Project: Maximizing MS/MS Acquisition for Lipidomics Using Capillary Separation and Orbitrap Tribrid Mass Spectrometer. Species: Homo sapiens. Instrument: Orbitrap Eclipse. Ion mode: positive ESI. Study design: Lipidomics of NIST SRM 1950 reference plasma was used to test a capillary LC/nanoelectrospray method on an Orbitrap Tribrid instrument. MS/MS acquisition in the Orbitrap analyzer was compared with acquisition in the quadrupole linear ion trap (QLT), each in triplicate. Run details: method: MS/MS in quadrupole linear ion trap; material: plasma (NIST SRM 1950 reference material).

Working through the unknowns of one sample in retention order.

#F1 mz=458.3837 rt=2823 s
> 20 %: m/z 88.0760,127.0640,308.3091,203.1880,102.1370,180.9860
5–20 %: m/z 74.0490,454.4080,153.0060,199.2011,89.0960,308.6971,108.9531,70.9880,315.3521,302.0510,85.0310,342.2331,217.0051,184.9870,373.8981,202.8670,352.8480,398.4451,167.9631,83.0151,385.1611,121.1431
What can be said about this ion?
Ion formula probably C26H52NO5+.

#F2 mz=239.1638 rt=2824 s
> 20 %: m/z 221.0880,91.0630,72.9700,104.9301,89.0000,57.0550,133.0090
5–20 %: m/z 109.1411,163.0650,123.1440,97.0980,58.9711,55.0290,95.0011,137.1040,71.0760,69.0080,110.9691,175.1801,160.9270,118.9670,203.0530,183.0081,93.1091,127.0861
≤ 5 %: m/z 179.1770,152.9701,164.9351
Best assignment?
Not annotated.

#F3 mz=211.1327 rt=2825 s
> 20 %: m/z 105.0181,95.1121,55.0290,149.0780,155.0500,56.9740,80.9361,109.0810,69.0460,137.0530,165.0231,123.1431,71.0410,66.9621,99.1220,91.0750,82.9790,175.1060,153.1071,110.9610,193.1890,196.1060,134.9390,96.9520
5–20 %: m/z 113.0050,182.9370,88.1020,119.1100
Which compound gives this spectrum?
Unassigned.
